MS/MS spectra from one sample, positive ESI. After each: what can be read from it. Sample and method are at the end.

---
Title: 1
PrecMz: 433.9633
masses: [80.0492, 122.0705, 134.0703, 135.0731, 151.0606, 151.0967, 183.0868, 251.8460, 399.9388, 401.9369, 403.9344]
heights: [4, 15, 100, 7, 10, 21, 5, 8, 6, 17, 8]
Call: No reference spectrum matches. Formula: undetermined. Precursor loses CH4O to 401.9369. Fragments with one fitting formula: 122.0705 C6H8N3+. Eluted at 357 s.

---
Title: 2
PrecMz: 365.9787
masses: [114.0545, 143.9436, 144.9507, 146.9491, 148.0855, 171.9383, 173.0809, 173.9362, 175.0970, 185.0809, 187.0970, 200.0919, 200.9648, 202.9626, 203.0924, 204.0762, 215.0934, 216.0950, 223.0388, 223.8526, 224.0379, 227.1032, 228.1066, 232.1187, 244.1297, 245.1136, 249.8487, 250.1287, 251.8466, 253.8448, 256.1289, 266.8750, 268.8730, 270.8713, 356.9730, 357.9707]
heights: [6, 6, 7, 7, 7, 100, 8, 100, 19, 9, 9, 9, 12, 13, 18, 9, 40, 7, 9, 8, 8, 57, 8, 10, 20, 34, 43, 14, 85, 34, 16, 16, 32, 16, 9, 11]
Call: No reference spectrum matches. Formula: undetermined. Fragments with one fitting formula: 114.0545 C5H8NO2+. Eluted at 358 s.

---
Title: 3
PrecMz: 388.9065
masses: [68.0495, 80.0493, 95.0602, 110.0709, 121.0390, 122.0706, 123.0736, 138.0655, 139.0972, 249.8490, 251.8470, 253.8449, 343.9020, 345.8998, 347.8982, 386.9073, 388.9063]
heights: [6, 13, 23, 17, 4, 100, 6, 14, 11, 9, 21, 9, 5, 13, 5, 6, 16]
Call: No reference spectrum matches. Formula: undetermined. Precursor loses HNCO to 345.8998. Fragments with one fitting formula: 139.0972 C6H11N4+, 138.0655 C6H8N3O+, 122.0706 C6H8N3+, 110.0709 C5H8N3+, 95.0602 C5H7N2+, 80.0493 C5H6N+, 68.0495 C4H6N+. Eluted at 360 s.

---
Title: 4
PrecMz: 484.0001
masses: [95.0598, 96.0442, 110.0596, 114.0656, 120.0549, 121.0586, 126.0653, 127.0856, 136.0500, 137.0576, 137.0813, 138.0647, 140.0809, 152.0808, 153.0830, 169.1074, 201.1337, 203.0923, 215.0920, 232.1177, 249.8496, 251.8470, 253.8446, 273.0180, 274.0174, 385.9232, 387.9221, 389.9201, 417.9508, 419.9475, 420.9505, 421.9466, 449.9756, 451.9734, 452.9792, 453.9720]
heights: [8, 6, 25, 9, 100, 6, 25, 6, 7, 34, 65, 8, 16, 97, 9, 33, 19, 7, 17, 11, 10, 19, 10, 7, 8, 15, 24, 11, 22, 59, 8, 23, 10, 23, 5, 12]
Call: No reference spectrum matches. Formula: undetermined. Precursor loses CH4O to 451.9734. Fragments with one fitting formula: 120.0549 C6H6N3+, 114.0656 C4H8N3O+, 95.0598 C5H7N2+. Eluted at 361 s.

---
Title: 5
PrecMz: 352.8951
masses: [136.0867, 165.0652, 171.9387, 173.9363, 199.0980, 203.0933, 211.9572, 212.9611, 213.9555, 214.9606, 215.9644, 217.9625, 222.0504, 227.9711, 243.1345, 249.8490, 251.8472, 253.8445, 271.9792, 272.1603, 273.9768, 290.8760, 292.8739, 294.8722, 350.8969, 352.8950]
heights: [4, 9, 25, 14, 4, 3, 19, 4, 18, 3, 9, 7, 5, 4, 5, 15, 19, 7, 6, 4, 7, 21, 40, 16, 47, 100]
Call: Reads as inorganic or metal-containing ion. Estimated probability 0.65. Eluted at 362 s.

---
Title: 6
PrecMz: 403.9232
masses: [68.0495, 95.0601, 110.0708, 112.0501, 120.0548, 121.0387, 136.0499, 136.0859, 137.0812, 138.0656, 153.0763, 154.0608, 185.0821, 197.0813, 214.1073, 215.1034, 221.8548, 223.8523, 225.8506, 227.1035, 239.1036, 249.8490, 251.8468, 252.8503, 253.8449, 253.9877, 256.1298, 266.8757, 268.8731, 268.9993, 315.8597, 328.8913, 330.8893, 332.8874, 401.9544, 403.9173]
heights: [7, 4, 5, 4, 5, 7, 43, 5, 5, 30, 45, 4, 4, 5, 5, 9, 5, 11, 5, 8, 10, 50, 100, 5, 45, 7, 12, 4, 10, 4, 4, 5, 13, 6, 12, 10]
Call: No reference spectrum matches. Formula: undetermined. Fragments with one fitting formula: 138.0656 C6H8N3O+, 68.0495 C4H6N+. Eluted at 362 s.

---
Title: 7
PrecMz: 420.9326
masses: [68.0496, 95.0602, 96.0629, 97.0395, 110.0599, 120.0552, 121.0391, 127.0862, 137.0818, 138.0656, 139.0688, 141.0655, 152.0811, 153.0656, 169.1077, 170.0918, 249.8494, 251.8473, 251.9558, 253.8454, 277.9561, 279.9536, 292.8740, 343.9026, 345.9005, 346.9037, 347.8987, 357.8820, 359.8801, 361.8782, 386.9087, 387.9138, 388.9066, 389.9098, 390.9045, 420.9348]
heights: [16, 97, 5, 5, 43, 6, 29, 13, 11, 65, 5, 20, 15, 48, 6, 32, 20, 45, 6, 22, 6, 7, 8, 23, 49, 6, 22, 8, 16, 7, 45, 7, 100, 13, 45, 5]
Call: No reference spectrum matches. Formula: undetermined. Precursor loses CH4O to 388.9066, C2H5NO2 to 345.9005. Fragments with one fitting formula: 170.0918 C7H12N3O2+, 169.1077 C7H13N4O+, 152.0811 C7H10N3O+, 141.0655 C6H9N2O2+, 138.0656 C6H8N3O+, 120.0552 C6H6N3+, 97.0395 C4H5N2O+, 95.0602 C5H7N2+, 68.0496 C4H6N+. Eluted at 363 s.

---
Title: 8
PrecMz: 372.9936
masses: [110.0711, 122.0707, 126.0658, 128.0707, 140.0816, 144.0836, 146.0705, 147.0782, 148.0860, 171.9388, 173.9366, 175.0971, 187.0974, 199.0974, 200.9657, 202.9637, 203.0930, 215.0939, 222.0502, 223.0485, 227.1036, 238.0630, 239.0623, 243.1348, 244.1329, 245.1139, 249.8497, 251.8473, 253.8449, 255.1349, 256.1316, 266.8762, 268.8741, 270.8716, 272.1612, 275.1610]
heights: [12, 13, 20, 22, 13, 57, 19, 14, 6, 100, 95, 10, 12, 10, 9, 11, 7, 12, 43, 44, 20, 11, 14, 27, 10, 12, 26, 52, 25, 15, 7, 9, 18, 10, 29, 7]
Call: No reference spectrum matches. Formula: undetermined. Fragments with one fitting formula: 146.0705 C8H8N3+, 140.0816 C6H10N3O+, 128.0707 C6H10NO2+, 126.0658 C5H8N3O+, 122.0707 C6H8N3+, 110.0711 C5H8N3+. Eluted at 363 s.

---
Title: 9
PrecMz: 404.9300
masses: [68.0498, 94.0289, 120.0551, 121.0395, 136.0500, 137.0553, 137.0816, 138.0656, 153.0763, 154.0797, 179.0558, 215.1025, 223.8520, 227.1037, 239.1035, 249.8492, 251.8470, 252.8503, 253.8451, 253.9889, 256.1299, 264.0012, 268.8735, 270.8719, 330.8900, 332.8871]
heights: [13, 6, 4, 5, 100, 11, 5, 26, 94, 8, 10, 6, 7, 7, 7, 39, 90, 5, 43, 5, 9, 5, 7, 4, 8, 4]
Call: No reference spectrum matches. Formula: undetermined. Fragments with one fitting formula: 138.0656 C6H8N3O+, 94.0289 C5H4NO+, 68.0498 C4H6N+. Eluted at 364 s.

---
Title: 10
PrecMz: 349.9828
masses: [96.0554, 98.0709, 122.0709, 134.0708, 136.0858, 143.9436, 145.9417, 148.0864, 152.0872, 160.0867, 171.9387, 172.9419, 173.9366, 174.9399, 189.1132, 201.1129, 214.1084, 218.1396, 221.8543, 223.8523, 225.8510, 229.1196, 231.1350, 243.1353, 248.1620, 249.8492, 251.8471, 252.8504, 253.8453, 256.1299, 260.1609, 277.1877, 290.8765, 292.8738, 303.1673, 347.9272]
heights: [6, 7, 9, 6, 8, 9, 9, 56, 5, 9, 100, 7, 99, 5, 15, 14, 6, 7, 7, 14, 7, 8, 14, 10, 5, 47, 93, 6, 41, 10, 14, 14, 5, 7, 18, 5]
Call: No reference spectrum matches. Formula: undetermined. Fragments with one fitting formula: 148.0864 C8H10N3+, 134.0708 C7H8N3+, 122.0709 C6H8N3+, 98.0709 C4H8N3+, 96.0554 C4H6N3+. Eluted at 365 s.

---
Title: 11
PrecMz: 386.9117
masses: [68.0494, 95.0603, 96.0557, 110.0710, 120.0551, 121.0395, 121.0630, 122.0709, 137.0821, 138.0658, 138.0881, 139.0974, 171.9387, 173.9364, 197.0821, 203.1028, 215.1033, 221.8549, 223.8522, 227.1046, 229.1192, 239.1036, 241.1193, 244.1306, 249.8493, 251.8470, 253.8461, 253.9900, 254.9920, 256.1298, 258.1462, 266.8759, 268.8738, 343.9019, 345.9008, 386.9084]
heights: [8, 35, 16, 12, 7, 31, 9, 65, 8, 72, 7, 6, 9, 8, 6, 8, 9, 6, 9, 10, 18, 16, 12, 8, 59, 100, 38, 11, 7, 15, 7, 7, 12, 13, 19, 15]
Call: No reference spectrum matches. Formula: undetermined. Fragments with one fitting formula: 139.0974 C6H11N4+, 138.0658 C6H8N3O+, 137.0821 C6H9N4+, 122.0709 C6H8N3+, 120.0551 C6H6N3+, 110.0710 C5H8N3+, 96.0557 C4H6N3+, 95.0603 C5H7N2+, 68.0494 C4H6N+. Eluted at 365 s.

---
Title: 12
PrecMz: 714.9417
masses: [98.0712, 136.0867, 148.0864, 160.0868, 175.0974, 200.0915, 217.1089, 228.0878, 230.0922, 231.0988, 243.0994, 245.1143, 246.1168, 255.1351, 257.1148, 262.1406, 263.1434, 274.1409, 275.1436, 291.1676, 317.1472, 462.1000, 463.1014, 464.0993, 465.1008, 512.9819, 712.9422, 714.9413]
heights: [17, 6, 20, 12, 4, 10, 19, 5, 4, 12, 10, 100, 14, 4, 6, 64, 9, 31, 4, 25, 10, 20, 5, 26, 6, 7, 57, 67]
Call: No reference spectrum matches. Formula: undetermined. Fragments with one fitting formula: 160.0868 C9H10N3+, 148.0864 C8H10N3+, 136.0867 C7H10N3+, 98.0712 C4H8N3+. Eluted at 366 s.

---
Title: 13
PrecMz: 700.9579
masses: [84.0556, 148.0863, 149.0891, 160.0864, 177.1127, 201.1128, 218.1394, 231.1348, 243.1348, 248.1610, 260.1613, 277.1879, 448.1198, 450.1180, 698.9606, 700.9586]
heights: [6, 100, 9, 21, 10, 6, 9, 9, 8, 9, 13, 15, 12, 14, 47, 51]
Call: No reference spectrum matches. Formula: undetermined. Fragments with one fitting formula: 160.0864 C9H10N3+, 148.0863 C8H10N3+, 84.0556 C3H6N3+. Eluted at 367 s.

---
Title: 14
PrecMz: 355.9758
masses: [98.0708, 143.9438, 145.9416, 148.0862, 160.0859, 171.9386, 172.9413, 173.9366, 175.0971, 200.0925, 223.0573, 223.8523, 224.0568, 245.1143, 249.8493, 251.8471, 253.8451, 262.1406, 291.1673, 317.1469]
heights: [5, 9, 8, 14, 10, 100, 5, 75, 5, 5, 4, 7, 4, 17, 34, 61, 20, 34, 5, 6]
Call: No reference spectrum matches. Formula: undetermined. Fragments with one fitting formula: 148.0862 C8H10N3+, 98.0708 C4H8N3+. Eluted at 367 s.

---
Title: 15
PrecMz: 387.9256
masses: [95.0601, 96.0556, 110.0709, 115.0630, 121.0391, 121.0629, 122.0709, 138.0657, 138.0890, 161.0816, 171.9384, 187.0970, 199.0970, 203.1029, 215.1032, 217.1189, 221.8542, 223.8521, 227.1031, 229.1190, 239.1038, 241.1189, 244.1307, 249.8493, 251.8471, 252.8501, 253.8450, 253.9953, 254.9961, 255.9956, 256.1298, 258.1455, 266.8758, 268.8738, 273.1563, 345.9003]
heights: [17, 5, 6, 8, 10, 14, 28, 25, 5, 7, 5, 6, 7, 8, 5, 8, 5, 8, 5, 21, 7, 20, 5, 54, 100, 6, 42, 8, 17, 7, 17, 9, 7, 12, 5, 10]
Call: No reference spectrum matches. Formula: undetermined. Fragments with one fitting formula: 138.0657 C6H8N3O+, 122.0709 C6H8N3+, 110.0709 C5H8N3+, 96.0556 C4H6N3+, 95.0601 C5H7N2+. Eluted at 367 s.

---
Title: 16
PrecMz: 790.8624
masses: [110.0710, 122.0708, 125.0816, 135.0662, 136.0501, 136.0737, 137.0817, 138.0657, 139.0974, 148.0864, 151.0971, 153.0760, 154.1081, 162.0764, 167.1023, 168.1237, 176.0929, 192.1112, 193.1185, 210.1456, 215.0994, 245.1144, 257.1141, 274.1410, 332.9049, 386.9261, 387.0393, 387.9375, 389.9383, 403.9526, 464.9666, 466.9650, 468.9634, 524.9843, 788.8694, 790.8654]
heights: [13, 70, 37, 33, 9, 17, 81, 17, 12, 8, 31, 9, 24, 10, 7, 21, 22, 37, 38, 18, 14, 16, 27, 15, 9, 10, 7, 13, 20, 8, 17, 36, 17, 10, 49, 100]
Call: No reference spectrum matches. Formula: undetermined. Fragments with one fitting formula: 168.1237 C7H14N5+, 154.1081 C6H12N5+, 148.0864 C8H10N3+, 139.0974 C6H11N4+, 138.0657 C6H8N3O+, 125.0816 C5H9N4+, 122.0708 C6H8N3+, 110.0710 C5H8N3+. Eluted at 367 s.

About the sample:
Source: Agelas (sponge)
Setting: Solomon Islands
Method: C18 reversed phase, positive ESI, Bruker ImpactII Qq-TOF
Material: frozen sponge tissue
Extract: dichloromethane-methanol (1:1)
Title: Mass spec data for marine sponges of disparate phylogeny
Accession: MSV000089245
